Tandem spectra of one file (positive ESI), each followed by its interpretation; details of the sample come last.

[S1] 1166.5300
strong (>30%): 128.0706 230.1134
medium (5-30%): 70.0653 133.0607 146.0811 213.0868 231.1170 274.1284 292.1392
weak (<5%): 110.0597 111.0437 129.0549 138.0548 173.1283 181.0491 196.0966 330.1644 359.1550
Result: By mass alone: 146.0811 C6H12NO3+, 70.0653 C4H8N+. Commonly read as 70.0653 (proline immonium), though other structures fit. Retention 1.7 min.

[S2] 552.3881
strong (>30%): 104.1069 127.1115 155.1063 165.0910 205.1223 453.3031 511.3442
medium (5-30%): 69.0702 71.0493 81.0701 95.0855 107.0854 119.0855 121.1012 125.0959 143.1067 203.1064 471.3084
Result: By mass alone: 143.1067 C8H15O2+, 121.1012 C9H13+, 119.0855 C9H11+, 107.0854 C8H11+, 104.1069 C5H14NO+, 95.0855 C7H11+, 81.0701 C6H9+, 71.0493 C4H7O+, 69.0702 C5H9+. Commonly read as 104.1069 (choline), though other structures fit. Retention 4.6 min.

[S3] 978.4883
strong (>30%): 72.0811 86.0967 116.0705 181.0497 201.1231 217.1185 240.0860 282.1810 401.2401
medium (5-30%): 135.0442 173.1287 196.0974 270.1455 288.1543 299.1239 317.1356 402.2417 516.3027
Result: By mass alone: 173.1287 C8H17N2O2+, 116.0705 C5H10NO2+, 86.0967 C5H12N+, 72.0811 C4H10N+. Commonly read as 86.0967 (leucine or isoleucine immonium), though other structures fit. Retention 2.2 min.

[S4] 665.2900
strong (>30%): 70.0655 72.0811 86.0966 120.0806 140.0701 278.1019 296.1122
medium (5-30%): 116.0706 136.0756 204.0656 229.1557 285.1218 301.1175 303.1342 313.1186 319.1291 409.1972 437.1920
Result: By mass alone: 120.0806 C8H10N+, 116.0706 C5H10NO2+, 86.0966 C5H12N+, 72.0811 C4H10N+, 70.0655 C4H8N+. Commonly read as 120.0806 (phenylalanine immonium), 86.0966 (leucine or isoleucine immonium), 70.0655 (proline immonium), though other structures fit. Retention 2.9 min.

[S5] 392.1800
strong (>30%): 70.0655 [C4H8N+] 72.0811 [C4H10N+] 84.0809 [C5H10N+] 86.0965 [C5H12N+] 149.0235 [C8H5O3+]
medium (5-30%): 71.0858 [C5H11+] 74.0602 [C3H8NO+] 84.0446 [C4H6NO+] 110.0714 [C5H8N3+] 116.0706 [C5H10NO2+] 120.0809 [C8H10N+] 129.1023 [C6H13N2O+] 130.0864 [C6H12NO2+] 136.0757 [C8H10NO+] 167.0338 [C8H7O4+] 183.1490 [C10H19N2O+] 211.1442 [C11H19N2O2+] 215.1389 [C10H19N2O3+]
Result: [M+H]+ of C19H25N3O6; a weak lead is Phe-Glu-Pro, NC(Cc1ccccc1)C(=O)NC(CCC(=O)O)C(=O)N1CCCC1C(=O)O or something close to it. Likely class: Carboxylic acids and derivatives. Retention 1.9 min.
Possible structures for C19H25N3O6 [M+H]+ (probability): Phe-Glu-Pro, NC(Cc1ccccc1)C(=O)NC(CCC(=O)O)C(=O)N1CCCC1C(=O)O: 0.23 | Glu-Phe-Pro, NC(CCC(=O)O)C(=O)NC(Cc1ccccc1)C(=O)N1CCCC1C(=O)O: 0.03 | other: 0.74

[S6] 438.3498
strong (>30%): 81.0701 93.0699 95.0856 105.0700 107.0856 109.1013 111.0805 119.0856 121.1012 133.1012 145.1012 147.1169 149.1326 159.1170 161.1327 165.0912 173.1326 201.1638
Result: Tentative formulas, best first: C26H49NO2P+, score 0.08. By mass alone: 173.1326 C13H17+, 161.1327 C12H17+, 159.1170 C12H15+, 149.1326 C11H17+, 147.1169 C11H15+, 145.1012 C11H13+, 133.1012 C10H13+, 121.1012 C9H13+, 119.0856 C9H11+, 111.0805 C7H11O+, 109.1013 C8H13+, 107.0856 C8H11+, 105.0700 C8H9+, 95.0856 C7H11+, 93.0699 C7H9+, 81.0701 C6H9+. Retention 5.1 min.

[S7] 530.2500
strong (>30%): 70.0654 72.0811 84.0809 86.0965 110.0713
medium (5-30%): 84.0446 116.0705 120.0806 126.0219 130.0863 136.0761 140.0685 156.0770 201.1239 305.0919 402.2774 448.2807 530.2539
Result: By mass alone: 136.0761 C8H10NO+, 130.0863 C6H12NO2+, 120.0806 C8H10N+, 116.0705 C5H10NO2+, 110.0713 C5H8N3+, 86.0965 C5H12N+, 84.0809 C5H10N+, 84.0446 C4H6NO+, 72.0811 C4H10N+, 70.0654 C4H8N+. Commonly read as 120.0806 (phenylalanine immonium), 110.0713 (histidine immonium), 86.0965 (leucine or isoleucine immonium), though other structures fit. Retention 2.7 min.

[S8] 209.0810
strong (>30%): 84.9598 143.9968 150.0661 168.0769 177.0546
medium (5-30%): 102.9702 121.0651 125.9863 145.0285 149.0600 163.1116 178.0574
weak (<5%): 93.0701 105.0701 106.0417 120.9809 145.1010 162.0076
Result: Composition C11H13O4+; not identified further. Some main peaks are unassigned, so the spectrum may be mixed. Retention 3.5 min.

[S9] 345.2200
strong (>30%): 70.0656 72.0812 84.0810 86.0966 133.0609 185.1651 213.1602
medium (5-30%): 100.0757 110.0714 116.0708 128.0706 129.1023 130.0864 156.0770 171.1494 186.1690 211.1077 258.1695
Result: Tentative formulas, best first: C17H33N2O3S+, score 0.36. By mass alone: 171.1494 C9H19N2O+, 130.0864 C6H12NO2+, 129.1023 C6H13N2O+, 116.0708 C5H10NO2+, 100.0757 C5H10NO+, 86.0966 C5H12N+, 84.0810 C5H10N+, 72.0812 C4H10N+, 70.0656 C4H8N+. Commonly read as 86.0966 (leucine or isoleucine immonium), 84.0810 (lysine or pipecolate immonium), 70.0656 (proline immonium), though other structures fit. Retention 0.5 min.

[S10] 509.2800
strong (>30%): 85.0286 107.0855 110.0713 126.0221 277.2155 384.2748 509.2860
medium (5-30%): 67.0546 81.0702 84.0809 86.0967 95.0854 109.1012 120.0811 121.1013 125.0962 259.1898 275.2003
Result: By mass alone: 125.0962 C8H13O+, 121.1013 C9H13+, 120.0811 C8H10N+, 110.0713 C5H8N3+, 109.1012 C8H13+, 107.0855 C8H11+, 95.0854 C7H11+, 86.0967 C5H12N+, 85.0286 C4H5O2+, 84.0809 C5H10N+, 81.0702 C6H9+, 67.0546 C5H7+. Commonly read as 120.0811 (phenylalanine immonium), 110.0713 (histidine immonium), 86.0967 (leucine or isoleucine immonium), though other structures fit. Retention 3.3 min.

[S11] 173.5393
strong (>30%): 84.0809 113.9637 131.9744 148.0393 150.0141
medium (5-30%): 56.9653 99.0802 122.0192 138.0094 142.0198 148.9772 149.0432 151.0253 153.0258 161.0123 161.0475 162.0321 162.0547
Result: Unassigned. Retention 1.7 min.

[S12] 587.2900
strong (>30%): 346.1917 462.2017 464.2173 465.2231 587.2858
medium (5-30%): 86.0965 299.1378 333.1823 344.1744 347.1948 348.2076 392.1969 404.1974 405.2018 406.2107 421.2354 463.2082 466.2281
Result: By mass alone: 86.0965 C5H12N+. Retention 3.7 min.

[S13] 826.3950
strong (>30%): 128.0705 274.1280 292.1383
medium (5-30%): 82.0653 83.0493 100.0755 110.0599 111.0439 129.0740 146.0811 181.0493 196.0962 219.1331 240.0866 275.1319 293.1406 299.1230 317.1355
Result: By mass alone: 146.0811 C6H12NO3+, 83.0493 C5H7O+, 82.0653 C5H8N+. Retention 1.5 min.

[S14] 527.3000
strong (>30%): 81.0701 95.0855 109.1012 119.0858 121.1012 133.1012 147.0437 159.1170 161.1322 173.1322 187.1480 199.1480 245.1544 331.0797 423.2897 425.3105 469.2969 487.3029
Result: By mass alone: 173.1322 C13H17+, 161.1322 C12H17+, 159.1170 C12H15+, 133.1012 C10H13+, 121.1012 C9H13+, 119.0858 C9H11+, 109.1012 C8H13+, 95.0855 C7H11+, 81.0701 C6H9+. Retention 4.1 min.

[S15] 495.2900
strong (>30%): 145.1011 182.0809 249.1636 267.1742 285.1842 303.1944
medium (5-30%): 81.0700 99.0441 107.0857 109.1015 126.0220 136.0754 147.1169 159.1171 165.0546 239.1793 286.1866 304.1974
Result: Tentative formulas, best first: C22H43N2O10+, score 0.32. By mass alone: 159.1171 C12H15+, 147.1169 C11H15+, 145.1011 C11H13+, 109.1015 C8H13+, 107.0857 C8H11+, 99.0441 C5H7O2+, 81.0700 C6H9+. Retention 3.8 min.

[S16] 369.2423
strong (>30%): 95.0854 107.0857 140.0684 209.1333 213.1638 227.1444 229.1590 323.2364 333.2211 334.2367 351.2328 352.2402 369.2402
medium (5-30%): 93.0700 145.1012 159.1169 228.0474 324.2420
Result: Precursor loses H2O to 351.2328, 2 H2O to 333.2211, CH2O2 to 323.2364. By mass alone: 159.1169 C12H15+, 145.1012 C11H13+, 107.0857 C8H11+, 95.0854 C7H11+, 93.0700 C7H9+. Retention 3.8 min.

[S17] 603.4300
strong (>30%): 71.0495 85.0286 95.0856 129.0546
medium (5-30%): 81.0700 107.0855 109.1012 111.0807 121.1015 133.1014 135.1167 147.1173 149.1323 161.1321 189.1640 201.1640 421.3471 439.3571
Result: By mass alone: 161.1321 C12H17+, 149.1323 C11H17+, 147.1173 C11H15+, 135.1167 C10H15+, 133.1014 C10H13+, 121.1015 C9H13+, 111.0807 C7H11O+, 109.1012 C8H13+, 107.0855 C8H11+, 95.0856 C7H11+, 85.0286 C4H5O2+, 81.0700 C6H9+, 71.0495 C4H7O+. Retention 4.5 min.

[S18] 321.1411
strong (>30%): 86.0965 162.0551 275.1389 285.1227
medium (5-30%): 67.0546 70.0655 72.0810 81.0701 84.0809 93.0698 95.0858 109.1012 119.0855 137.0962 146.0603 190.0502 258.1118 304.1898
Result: By mass alone: 137.0962 C9H13O+, 119.0855 C9H11+, 109.1012 C8H13+, 95.0858 C7H11+, 93.0698 C7H9+, 86.0965 C5H12N+, 84.0809 C5H10N+, 81.0701 C6H9+, 72.0810 C4H10N+, 70.0655 C4H8N+, 67.0546 C5H7+. Commonly read as 86.0965 (leucine or isoleucine immonium), 84.0809 (lysine or pipecolate immonium), 70.0655 (proline immonium), though other structures fit. Retention 2.7 min.

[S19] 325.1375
strong (>30%): 72.0811 [C4H10N+] 84.0809 [C5H10N+] 85.0285 [C4H5O2+] 97.0285 [C5H5O2+] 110.0713 122.0714 127.0391 [C6H7O3+] 130.0863 [C6H12NO2+] 145.0497 [C6H9O4+] 156.0769 204.0689 325.1372 [C13H22N2NaO6+ precursor]
medium (5-30%): 69.0339 [C4H5O+] 70.0655 [C4H8N+] 112.0505 186.0584 225.1215 [C9H18N2NaO3+] 288.2275
Result: Tentatively Mycosporine glutaminol, COC1=C(NC(CO)CCC(N)=O)CC(O)(CO)CC1=O (C13H22N2O6, [M+Na]+). Likely class: Carboxylic acids and derivatives. This ion alone may not settle the call. Retention 0.3 min.

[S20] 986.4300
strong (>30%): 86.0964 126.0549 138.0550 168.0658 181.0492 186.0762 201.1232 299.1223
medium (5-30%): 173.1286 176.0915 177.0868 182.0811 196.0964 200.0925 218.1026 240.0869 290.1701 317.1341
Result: By mass alone: 173.1286 C8H17N2O2+, 168.0658 C8H10NO3+, 138.0550 C7H8NO2+, 86.0964 C5H12N+. Commonly read as 86.0964 (leucine or isoleucine immonium), though other structures fit. Retention 1.6 min.

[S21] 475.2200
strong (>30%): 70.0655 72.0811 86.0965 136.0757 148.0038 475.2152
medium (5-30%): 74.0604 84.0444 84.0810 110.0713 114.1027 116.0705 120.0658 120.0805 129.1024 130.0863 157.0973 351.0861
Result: By mass alone: 157.0973 C7H13N2O2+, 130.0863 C6H12NO2+, 129.1024 C6H13N2O+, 120.0805 C8H10N+, 120.0658 C4H10NO3+, 116.0705 C5H10NO2+, 110.0713 C5H8N3+, 86.0965 C5H12N+, 84.0810 C5H10N+, 84.0444 C4H6NO+, 74.0604 C3H8NO+, 72.0811 C4H10N+, 70.0655 C4H8N+. Commonly read as 120.0805 (phenylalanine immonium), 110.0713 (histidine immonium), 86.0965 (leucine or isoleucine immonium), though other structures fit. Retention 2.2 min.

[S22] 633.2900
strong (>30%): 70.0656 [C4H8N+] 86.0966 [C5H12N+] 140.0694 [C5H8N4O+•] 297.1234 [C17H17N2O3+] 337.1176 [C19H17N2O4+] 338.1227 339.1344 [C19H19N2O4+] 369.1446 [C20H21N2O5+] 371.1598 [C20H23N2O5+] 460.1874 [C26H26N3O5+] 536.2320 [C33H32N2O5+•]
medium (5-30%): 59.0496 [C3H7O+] 84.0810 [C5H10N+] 95.0856 [C7H11+] 120.0808 [C8H10N+] 279.1112 [C14H17NO5+•] 478.1995 510.2232 [C27H32N3O7+]
Result: Tentatively C=CC1=C(C)C(Cc2[nH]c(C3c4[nH]c(CC5NC(=O)C(C)=C5CCO)c(C)c4C(=O)C3C(=O)OC)c(CCC(=O)O)c2C)NC1=O (C34H40N4O8, [M+H]+). Retention 3.4 min.
Possible structures for C34H40N4O8 [M+H]+ (probability): C=CC1=C(C)C(Cc2[nH]c(C3c4[nH]c(CC5NC(=O)C(C)=C5CCO)c(C)c4C(=O)C3C(=O)OC)c(CCC(=O)O)c2C)NC1=O: 0.68 | other: 0.32

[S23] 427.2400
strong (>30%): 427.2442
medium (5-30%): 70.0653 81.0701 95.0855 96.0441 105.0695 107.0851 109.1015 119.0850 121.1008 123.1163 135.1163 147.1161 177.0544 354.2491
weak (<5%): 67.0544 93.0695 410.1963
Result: By mass alone: 147.1161 C11H15+, 135.1163 C10H15+, 123.1163 C9H15+, 121.1008 C9H13+, 119.0850 C9H11+, 109.1015 C8H13+, 107.0851 C8H11+, 105.0695 C8H9+, 95.0855 C7H11+, 93.0695 C7H9+, 81.0701 C6H9+, 70.0653 C4H8N+, 67.0544 C5H7+. Commonly read as 70.0653 (proline immonium), though other structures fit. Retention 3.8 min.

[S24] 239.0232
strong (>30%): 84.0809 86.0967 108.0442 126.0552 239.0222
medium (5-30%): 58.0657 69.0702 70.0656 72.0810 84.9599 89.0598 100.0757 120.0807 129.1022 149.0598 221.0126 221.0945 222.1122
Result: Precursor loses H2O to 221.0126. By mass alone: 89.0598 C4H9O2+, 69.0702 C5H9+. Commonly read as 89.0598 (polyethylene glycol unit), though other structures fit. Retention 1.4 min.

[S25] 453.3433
strong (>30%): 81.0700 [C6H9+] 95.0856 [C7H11+] 109.1014 [C8H13+] 119.0856 [C9H11+] 121.1012 [C9H13+] 145.1017 [C11H13+] 159.1171 [C12H15+] 173.1325 [C13H17+] 187.1485 [C14H19+] 201.1637 [C15H21+] 413.2666
medium (5-30%): 107.0855 [C8H11+] 111.0805 [C7H11O+] 133.1010 [C10H13+] 135.1171 [C10H15+] 147.1167 [C11H15+] 161.1327 [C12H17+] 435.3256
Result: Ion formula probably C24H45N4O4+. This spectrum alone may not be enough to confirm it. Retention 4.6 min.
Possible structures for C24H44N4O4 [M+H]+ (probability): O=C1CCCCCNC(=O)CCCCCNC(=O)CCCCCNC(=O)CCCCCN1: 0.24 | other: 0.76

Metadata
Species: Mus musculus
Instrument: Q Exactive
Study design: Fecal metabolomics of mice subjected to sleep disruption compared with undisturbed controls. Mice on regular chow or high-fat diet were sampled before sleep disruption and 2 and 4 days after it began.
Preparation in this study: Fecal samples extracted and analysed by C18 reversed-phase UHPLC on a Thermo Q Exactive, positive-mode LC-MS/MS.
Treatment: sleep disruption
Latitude and longitude as deposited: 42.06 N, 87.67 W
Time: day 4 of sleep disruption
Material: feces
Medium: regular chow diet
Strain: C57BL/6N
Method: C18 RP UHPLC, Q Exactive, positive mode
Project: ONR MouseStudy
Repository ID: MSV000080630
